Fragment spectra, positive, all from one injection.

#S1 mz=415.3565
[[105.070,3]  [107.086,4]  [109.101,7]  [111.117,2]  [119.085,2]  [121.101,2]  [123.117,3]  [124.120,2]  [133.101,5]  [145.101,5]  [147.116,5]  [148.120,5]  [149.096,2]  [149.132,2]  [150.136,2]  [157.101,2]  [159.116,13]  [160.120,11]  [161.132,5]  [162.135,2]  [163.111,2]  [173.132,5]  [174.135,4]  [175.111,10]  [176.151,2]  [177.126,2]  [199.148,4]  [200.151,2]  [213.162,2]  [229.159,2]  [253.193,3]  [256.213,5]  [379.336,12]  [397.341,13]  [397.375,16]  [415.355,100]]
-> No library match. No confident formula. Low-mass fragments fit 173.132 C13H17+, 161.132 C12H17+, 159.116 C12H15+, 157.101 C12H13+, 149.132 C11H17+, 149.096 C10H13O+, 147.116 C11H15+, 145.101 C11H13+, 133.101 C10H13+, 123.117 C9H15+, 119.085 C9H11+, 111.117 C8H15+, 109.101 C8H13+, 107.086 C8H11+, 105.070 C8H9+. It comes off at 7.6 min.

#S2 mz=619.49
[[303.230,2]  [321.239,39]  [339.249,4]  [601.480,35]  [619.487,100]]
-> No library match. No confident formula. It comes off at 7.6 min.

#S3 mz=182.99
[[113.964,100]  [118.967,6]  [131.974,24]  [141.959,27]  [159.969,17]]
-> Likely inorganic or metal-containing ion. It comes off at 7.6 min.

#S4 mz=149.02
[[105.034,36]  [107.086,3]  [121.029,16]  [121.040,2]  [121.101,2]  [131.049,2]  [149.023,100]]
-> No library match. No confident formula. It comes off at 7.6 min.

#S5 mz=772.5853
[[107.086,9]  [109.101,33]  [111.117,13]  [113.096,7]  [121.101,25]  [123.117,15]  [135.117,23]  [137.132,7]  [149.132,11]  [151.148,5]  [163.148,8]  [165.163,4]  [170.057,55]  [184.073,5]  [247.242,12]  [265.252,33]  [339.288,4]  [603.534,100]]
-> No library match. No confident formula. Low-mass fragments fit 163.148 C12H19+, 149.132 C11H17+, 137.132 C10H17+, 135.117 C10H15+, 123.117 C9H15+, 113.096 C7H13O+, 111.117 C8H15+, 109.101 C8H13+, 107.086 C8H11+. It comes off at 7.6 min.

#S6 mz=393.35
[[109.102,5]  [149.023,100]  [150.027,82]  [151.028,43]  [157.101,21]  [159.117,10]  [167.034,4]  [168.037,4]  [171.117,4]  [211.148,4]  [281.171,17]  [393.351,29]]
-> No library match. No confident formula. Low-mass fragments fit 159.117 C12H15+, 157.101 C12H13+. It comes off at 7.6 min.

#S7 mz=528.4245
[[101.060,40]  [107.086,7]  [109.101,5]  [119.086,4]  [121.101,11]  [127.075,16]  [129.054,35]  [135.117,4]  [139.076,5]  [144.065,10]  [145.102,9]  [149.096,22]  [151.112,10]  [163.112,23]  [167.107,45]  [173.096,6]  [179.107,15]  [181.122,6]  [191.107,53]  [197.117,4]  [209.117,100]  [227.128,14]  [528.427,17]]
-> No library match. No confident formula. Low-mass fragments fit 163.112 C11H15O+, 151.112 C10H15O+, 149.096 C10H13O+, 144.065 C6H10NO3+, 107.086 C8H11+, 101.060 C5H9O2+. It comes off at 7.7 min.

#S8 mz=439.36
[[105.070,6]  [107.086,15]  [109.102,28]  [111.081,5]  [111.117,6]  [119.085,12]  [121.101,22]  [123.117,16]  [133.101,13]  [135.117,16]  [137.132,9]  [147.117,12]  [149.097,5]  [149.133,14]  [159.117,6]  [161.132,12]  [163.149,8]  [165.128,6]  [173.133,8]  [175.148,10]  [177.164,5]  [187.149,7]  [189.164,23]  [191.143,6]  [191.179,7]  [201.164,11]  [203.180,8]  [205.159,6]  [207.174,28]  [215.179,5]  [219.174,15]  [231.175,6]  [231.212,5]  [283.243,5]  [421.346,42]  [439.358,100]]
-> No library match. No confident formula. Low-mass fragments fit 173.133 C13H17+, 165.128 C11H17O+, 163.149 C12H19+, 161.132 C12H17+, 159.117 C12H15+, 149.133 C11H17+, 149.097 C10H13O+, 147.117 C11H15+, 137.132 C10H17+, 135.117 C10H15+, 133.101 C10H13+, 123.117 C9H15+, 119.085 C9H11+, 111.117 C8H15+, 111.081 C7H11O+, 109.102 C8H13+, 107.086 C8H11+, 105.070 C8H9+. It comes off at 7.7 min.

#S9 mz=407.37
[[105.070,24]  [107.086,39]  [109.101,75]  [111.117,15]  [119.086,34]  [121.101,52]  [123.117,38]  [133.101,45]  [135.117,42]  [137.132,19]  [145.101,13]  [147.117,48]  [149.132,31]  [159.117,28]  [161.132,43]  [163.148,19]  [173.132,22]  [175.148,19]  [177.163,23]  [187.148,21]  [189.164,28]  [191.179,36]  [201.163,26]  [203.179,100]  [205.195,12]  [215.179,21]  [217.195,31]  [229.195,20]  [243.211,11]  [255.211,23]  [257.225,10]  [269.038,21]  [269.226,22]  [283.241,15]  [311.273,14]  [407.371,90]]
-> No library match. No confident formula. Low-mass fragments fit 173.132 C13H17+, 163.148 C12H19+, 161.132 C12H17+, 159.117 C12H15+, 149.132 C11H17+, 147.117 C11H15+, 145.101 C11H13+, 137.132 C10H17+, 135.117 C10H15+, 133.101 C10H13+, 123.117 C9H15+, 119.086 C9H11+, 111.117 C8H15+, 109.101 C8H13+, 107.086 C8H11+, 105.070 C8H9+. It comes off at 7.7 min.

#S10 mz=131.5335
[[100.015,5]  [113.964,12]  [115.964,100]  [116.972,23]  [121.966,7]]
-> Likely inorganic or metal-containing ion. It comes off at 7.7 min.

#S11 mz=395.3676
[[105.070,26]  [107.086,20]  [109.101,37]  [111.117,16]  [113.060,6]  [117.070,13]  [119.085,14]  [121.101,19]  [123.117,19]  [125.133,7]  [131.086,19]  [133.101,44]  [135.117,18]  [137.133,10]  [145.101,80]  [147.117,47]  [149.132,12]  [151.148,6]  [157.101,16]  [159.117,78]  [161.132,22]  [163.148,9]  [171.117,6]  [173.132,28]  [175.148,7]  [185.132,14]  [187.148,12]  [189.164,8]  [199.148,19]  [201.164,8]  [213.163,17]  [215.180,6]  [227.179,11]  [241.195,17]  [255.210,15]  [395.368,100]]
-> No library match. No confident formula. Low-mass fragments fit 173.132 C13H17+, 171.117 C13H15+, 163.148 C12H19+, 161.132 C12H17+, 159.117 C12H15+, 157.101 C12H13+, 151.148 C11H19+, 149.132 C11H17+, 147.117 C11H15+, 145.101 C11H13+, 137.133 C10H17+, 135.117 C10H15+, 133.101 C10H13+, 131.086 C10H11+, 125.133 C9H17+, 123.117 C9H15+, 119.085 C9H11+, 117.070 C9H9+, 113.060 C6H9O2+, 111.117 C8H15+, 109.101 C8H13+, 107.086 C8H11+, 105.070 C8H9+. It comes off at 7.7 min.

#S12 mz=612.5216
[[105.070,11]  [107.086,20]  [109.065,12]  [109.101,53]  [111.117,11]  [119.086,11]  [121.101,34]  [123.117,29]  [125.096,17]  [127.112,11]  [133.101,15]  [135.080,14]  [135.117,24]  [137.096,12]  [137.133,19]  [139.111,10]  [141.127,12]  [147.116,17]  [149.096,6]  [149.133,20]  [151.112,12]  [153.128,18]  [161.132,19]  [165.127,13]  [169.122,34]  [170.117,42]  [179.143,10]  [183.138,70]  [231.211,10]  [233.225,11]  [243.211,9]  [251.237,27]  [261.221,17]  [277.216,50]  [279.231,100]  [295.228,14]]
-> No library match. No confident formula. Low-mass fragments fit 165.127 C11H17O+, 161.132 C12H17+, 153.128 C10H17O+, 149.133 C11H17+, 149.096 C10H13O+, 147.116 C11H15+, 141.127 C9H17O+, 137.133 C10H17+, 135.117 C10H15+, 135.080 C9H11O+, 133.101 C10H13+, 127.112 C8H15O+, 125.096 C8H13O+, 123.117 C9H15+, 119.086 C9H11+, 111.117 C8H15+, 109.101 C8H13+, 109.065 C7H9O+, 107.086 C8H11+, 105.070 C8H9+. It comes off at 7.7 min.

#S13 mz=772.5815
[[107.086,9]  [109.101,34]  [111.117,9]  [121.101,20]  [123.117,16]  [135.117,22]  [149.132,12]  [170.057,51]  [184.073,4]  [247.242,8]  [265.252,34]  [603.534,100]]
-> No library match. No confident formula. Low-mass fragments fit 149.132 C11H17+, 135.117 C10H15+, 123.117 C9H15+, 111.117 C8H15+, 109.101 C8H13+, 107.086 C8H11+. It comes off at 7.7 min.

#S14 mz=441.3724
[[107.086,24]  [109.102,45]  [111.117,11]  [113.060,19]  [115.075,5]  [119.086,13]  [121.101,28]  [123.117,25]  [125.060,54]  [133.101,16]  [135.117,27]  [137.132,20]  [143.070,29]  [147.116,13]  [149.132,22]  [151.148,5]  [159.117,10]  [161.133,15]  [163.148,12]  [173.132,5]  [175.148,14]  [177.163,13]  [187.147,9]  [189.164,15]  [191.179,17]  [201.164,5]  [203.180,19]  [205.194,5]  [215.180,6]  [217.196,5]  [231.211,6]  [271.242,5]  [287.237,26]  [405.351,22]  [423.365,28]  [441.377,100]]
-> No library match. No confident formula. Low-mass fragments fit 173.132 C13H17+, 163.148 C12H19+, 161.133 C12H17+, 159.117 C12H15+, 151.148 C11H19+, 149.132 C11H17+, 147.116 C11H15+, 137.132 C10H17+, 135.117 C10H15+, 133.101 C10H13+, 125.060 C7H9O2+, 123.117 C9H15+, 119.086 C9H11+, 113.060 C6H9O2+, 111.117 C8H15+, 109.102 C8H13+, 107.086 C8H11+. It comes off at 7.8 min.

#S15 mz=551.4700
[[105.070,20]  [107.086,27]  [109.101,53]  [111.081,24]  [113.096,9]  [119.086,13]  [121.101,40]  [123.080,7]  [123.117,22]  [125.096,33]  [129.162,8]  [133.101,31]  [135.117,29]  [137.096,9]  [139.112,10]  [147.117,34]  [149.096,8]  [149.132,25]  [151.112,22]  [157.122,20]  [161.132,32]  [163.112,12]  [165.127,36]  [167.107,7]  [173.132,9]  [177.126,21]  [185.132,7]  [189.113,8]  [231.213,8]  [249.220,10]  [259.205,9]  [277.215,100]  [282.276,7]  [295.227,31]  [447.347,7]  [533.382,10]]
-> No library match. No confident formula. Low-mass fragments fit 173.132 C13H17+, 163.112 C11H15O+, 161.132 C12H17+, 149.132 C11H17+, 149.096 C10H13O+, 147.117 C11H15+, 139.112 C9H15O+, 137.096 C9H13O+, 135.117 C10H15+, 133.101 C10H13+, 125.096 C8H13O+, 123.117 C9H15+, 119.086 C9H11+, 113.096 C7H13O+, 111.081 C7H11O+, 109.101 C8H13+, 107.086 C8H11+, 105.070 C8H9+. It comes off at 7.8 min.

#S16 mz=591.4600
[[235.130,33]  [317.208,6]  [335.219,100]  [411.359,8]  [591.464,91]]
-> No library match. No confident formula. It comes off at 7.8 min.

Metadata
Instrument: qExactive
Study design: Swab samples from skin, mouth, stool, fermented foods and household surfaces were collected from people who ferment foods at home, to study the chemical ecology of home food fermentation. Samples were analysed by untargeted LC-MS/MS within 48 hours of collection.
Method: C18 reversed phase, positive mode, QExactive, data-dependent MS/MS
Run type: blank
Study: Fermentation Festival Samples GNPS
